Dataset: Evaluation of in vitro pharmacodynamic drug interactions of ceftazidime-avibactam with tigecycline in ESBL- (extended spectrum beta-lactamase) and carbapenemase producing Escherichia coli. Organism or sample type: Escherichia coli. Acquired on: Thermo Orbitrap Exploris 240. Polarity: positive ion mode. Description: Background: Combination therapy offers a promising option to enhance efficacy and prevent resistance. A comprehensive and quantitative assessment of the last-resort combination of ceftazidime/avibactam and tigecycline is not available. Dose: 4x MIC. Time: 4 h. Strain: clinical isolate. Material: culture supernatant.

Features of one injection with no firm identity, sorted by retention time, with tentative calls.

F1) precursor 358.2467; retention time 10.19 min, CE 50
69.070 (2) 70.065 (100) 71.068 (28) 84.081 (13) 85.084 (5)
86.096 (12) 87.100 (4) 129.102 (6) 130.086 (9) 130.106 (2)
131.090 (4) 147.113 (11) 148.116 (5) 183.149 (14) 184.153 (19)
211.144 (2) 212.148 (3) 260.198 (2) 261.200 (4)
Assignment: Low-mass fragments fit 147.113 C6H15N2O2+, 130.086 C6H12NO2+, 129.102 C6H13N2O+, 86.096 C5H12N+, 84.081 C5H10N+, 70.065 C4H8N+. Often a marker: 70.065 (proline immonium); isomers are possible. The spectrum may be mixed.

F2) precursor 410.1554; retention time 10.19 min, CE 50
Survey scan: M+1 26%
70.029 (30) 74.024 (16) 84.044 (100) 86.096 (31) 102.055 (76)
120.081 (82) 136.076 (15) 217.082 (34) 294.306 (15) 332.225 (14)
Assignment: Ion C18H24N3O8+, likely [M+H]+ of C18H23N3O8; structure open. (p = 0.99).
Ranked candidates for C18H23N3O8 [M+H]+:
Asp-Glu-Phe, NC(CC(=O)O)C(=O)NC(CCC(=O)O)C(=O)NC(Cc1ccccc1)C(=O)O (30%)
Glu-Asp-Phe, NC(CCC(=O)O)C(=O)NC(CC(=O)O)C(=O)NC(Cc1ccccc1)C(=O)O (11%)
something else (59%)
Peak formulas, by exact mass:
70.029: C3H4NO+
74.024: C2H4NO2+
84.044: C4H6NO+
86.096: C5H12N+
102.055: C4H8NO2+
120.081: C8H10N+
136.076: C8H10NO+
217.082: C8H13N2O5+

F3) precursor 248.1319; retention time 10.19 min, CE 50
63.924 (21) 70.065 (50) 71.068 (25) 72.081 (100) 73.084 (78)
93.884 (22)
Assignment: [M+H]+ of C10H18N2O5; a weak lead is Val-Glu, CC(C)C(N)C(=O)NC(CCC(=O)O)C(=O)O or something close to it. Likely class: Carboxylic acids and derivatives. The selected precursor is its M+1 isotope peak. (p = 0.51)

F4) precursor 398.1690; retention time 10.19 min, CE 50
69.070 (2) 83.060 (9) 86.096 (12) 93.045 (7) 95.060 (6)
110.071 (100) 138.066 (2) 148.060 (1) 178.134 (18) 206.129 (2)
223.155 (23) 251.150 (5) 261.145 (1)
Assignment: Low-mass fragments fit 110.071 C5H8N3+, 95.060 C5H7N2+, 93.045 C5H5N2+, 86.096 C5H12N+, 83.060 C4H7N2+. Often a marker: 110.071 (histidine immonium); isomers are possible. The spectrum may be mixed.

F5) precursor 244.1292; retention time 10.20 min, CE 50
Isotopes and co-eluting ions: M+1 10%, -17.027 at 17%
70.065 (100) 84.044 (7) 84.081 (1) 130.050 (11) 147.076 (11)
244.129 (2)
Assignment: Likely Pro-Gln, NC(=O)CCC(NC(=O)C1CCCN1)C(=O)O or a close isomer (C10H17N3O4, [M+H]+). Likely class: Carboxylic acids and derivatives. (p = 0.83).
Ranked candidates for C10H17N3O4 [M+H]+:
Pro-Gln, NC(=O)CCC(NC(=O)C1CCCN1)C(=O)O (83%)
something else (17%)
Peak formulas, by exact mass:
70.065: C4H8N+
84.044: C4H6NO+
130.050: C5H8NO3+
147.076: C5H11N2O3+ (C5H7NO lost)
244.129: C10H18N3O4+ (precursor)

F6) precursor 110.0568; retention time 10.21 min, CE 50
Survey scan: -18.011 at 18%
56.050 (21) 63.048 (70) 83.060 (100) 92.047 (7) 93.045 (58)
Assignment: Low-mass fragments fit 56.050 C3H6N+.

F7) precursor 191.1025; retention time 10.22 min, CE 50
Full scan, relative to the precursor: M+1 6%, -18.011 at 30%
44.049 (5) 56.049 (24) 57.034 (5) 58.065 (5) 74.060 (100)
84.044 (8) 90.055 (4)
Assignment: [M+H]+ of C7H14N2O4; a weak lead is H-thr-ala-oh, CC(NC(=O)C(N)C(C)O)C(=O)O or something close to it. (p = 0.65).
Ranked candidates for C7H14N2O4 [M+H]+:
H-thr-ala-oh, CC(NC(=O)C(N)C(C)O)C(=O)O (65%)
something else (35%)
Peak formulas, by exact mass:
44.049: C2H6N+
56.049: C3H6N+
57.034: C3H5O+
58.065: C3H8N+
74.060: C3H8NO+
84.044: C4H6NO+

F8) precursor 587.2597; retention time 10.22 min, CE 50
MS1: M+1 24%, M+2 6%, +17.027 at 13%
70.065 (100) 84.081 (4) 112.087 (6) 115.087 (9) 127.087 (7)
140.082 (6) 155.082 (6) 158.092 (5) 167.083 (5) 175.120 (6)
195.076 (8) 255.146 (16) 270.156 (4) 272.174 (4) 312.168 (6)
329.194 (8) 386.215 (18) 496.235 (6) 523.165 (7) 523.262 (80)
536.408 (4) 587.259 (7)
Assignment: Ion C23H39N8O8S+, likely [M+H]+ of C23H38N8O8S; structure open. (p = 0.80).
Ranked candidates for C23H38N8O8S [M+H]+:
CS(=O)CCC(NC(=O)C1CCC(=O)N1)C(=O)NCC(=O)N1CCCC1C(=O)NC(CCCNC(=N)N)C(=O)O (in silico) (16%)
something else (84%)
Peak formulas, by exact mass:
70.065: C4H8N+
84.081: C5H10N+
112.087: C5H10N3+
115.087: C5H11N2O+
127.087: C6H11N2O+
140.082: C6H10N3O+
155.082: C7H11N2O2+
158.092: C6H12N3O2+
175.120: C6H15N4O2+
270.156: C11H20N5O3+
386.215: C15H28N7O5+
523.262: C22H35N8O7+ (CH4OS lost)
587.259: C23H39N8O8S+ (precursor)

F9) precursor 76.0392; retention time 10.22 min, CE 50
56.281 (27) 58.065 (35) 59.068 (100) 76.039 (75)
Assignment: Best ion formula, uncertain: C2H6NO2+. Much of the strong signal is not assigned to this ion.

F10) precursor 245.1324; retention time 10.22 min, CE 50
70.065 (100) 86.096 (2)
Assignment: Likely Pro-Gln, NC(=O)CCC(NC(=O)C1CCCN1)C(=O)O or a close isomer (C10H17N3O4, [M+H]+). The selected precursor is its M+1 isotope peak. (p = 0.78) The spectrum may be mixed.

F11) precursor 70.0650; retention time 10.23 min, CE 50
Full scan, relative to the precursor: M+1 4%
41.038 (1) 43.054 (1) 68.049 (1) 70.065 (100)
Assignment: Ion formula C4H8N+; adduct and structure open. Possibly formed in the source. (p = 0.99).
Peak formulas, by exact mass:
41.038: C3H5+ (CH3N lost)
43.054: C3H7+ (HCN lost)
70.065: C4H8N+ (precursor)

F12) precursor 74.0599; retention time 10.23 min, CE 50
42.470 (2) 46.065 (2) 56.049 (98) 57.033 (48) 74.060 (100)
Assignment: Ion formula C3H8NO+; adduct and structure open. Possibly formed in the source. (p = 1.00).
Peak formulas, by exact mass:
56.049: C3H6N+ (H2O lost)
57.033: C3H5O+ (NH3 lost)
74.060: C3H8NO+ (precursor)

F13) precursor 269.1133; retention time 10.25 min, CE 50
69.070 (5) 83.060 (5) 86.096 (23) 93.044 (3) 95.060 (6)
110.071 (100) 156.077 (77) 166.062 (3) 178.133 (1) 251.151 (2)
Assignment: Low-mass fragments fit 110.071 C5H8N3+, 95.060 C5H7N2+, 86.096 C5H12N+, 83.060 C4H7N2+, 69.070 C5H9+. Often a marker: 110.071 (histidine immonium), 86.096 (leucine or isoleucine immonium); isomers are possible. The spectrum may be mixed.

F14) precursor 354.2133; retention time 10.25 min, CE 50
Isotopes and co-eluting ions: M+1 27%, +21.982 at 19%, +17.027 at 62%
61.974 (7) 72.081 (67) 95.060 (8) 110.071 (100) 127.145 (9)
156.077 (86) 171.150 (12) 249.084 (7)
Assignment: [M+H]+ of C16H27N5O4; a weak lead is CC(C)C(N)C(=O)NC(C(=O)NC(Cc1cnc[nH]1)C(=O)O)C(C)C or something close to it. (p = 0.63).
Ranked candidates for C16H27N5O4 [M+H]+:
CC(C)C(N)C(=O)NC(C(=O)NC(Cc1cnc[nH]1)C(=O)O)C(C)C (63%)
something else (37%)
Peak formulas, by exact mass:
72.081: C4H10N+
95.060: C5H7N2+
110.071: C5H8N3+
156.077: C6H10N3O2+
171.150: C9H19N2O+

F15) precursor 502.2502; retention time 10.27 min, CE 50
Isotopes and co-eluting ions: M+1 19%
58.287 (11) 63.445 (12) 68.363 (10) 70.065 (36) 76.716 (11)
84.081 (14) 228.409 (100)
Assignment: Ion formula C21H36N5O9+; adduct and structure open. A better scan would help confirm this. Much of the strong signal is not assigned to this ion.

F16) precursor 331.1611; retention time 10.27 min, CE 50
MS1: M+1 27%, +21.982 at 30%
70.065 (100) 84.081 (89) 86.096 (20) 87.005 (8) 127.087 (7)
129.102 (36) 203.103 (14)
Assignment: Ion C13H23N4O6+, likely [M+H]+ of C13H22N4O6; structure open. (p = 0.87).
Peak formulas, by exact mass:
70.065: C4H8N+
84.081: C5H10N+
86.096: C5H12N+
127.087: C6H11N2O+
129.102: C6H13N2O+
203.103: C8H15N2O4+

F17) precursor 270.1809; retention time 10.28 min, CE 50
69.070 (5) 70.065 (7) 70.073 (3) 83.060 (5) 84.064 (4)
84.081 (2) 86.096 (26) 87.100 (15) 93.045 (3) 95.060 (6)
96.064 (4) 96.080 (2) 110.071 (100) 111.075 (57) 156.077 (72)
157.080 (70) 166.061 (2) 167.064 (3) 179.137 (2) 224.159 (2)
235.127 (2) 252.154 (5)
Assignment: Ion formula C13H24N3O3+; adduct and structure open. Likely class: Carboxylic acids and derivatives. A better scan would help confirm this. (p = 0.92) The spectrum may be mixed.
Peak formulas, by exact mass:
69.070: C5H9+
70.065: C4H8N+
83.060: C4H7N2+
86.096: C5H12N+
95.060: C5H7N2+
110.071: C5H8N3+
156.077: C6H10N3O2+

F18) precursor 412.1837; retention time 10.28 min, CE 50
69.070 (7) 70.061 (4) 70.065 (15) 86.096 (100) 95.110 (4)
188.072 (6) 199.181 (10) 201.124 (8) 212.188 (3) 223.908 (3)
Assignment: Best ion formula, uncertain: C15H31N3O8P+. (p = 0.68).
Peak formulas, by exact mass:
69.070: C5H9+
70.065: C4H8N+
86.096: C5H12N+
199.181: C11H23N2O+
201.124: C9H17N2O3+

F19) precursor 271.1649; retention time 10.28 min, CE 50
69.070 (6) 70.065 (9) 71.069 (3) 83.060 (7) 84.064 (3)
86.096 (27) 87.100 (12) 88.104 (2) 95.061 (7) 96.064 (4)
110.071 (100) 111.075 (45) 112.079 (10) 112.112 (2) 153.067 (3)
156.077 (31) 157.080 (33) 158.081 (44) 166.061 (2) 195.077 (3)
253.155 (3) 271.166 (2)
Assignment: Low-mass fragments fit 158.081 C7H12NO3+, 110.071 C5H8N3+, 95.061 C5H7N2+, 86.096 C5H12N+, 83.060 C4H7N2+, 70.065 C4H8N+, 69.070 C5H9+. Often a marker: 110.071 (histidine immonium), 86.096 (leucine or isoleucine immonium); isomers are possible. The spectrum may be mixed.

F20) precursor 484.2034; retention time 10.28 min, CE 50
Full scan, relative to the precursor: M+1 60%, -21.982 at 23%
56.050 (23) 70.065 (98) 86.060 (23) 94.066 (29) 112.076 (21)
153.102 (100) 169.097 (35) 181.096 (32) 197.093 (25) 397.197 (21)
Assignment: Low-mass fragments fit 169.097 C8H13N2O2+, 153.102 C8H13N2O+, 112.076 C6H10NO+, 86.060 C4H8NO+, 70.065 C4H8N+, 56.050 C3H6N+. Often a marker: 70.065 (proline immonium); isomers are possible.

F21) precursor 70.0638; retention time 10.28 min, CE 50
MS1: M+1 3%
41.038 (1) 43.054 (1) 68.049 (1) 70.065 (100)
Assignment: Best ion formula, uncertain: C4H8N+. (p = 0.88).
Peak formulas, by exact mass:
41.038: C3H5+ (CH3N lost)
43.054: C3H7+ (HCN lost)
70.065: C4H8N+ (precursor)

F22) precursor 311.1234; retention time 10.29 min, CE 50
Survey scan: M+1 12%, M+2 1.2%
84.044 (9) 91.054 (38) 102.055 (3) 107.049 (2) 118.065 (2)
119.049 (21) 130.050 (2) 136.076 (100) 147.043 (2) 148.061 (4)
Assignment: Likely tyrosylglutamic acid, NC(Cc1ccc(O)cc1)C(=O)NC(CCC(=O)O)C(=O)O or a close isomer (C14H18N2O6, [M+H]+). (p = 0.77).
Ranked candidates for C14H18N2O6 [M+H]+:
tyrosylglutamic acid, NC(Cc1ccc(O)cc1)C(=O)NC(CCC(=O)O)C(=O)O (77%)
something else (23%)
Peak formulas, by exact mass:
84.044: C4H6NO+
91.054: C7H7+
119.049: C8H7O+
136.076: C8H10NO+
148.061: C5H10NO4+
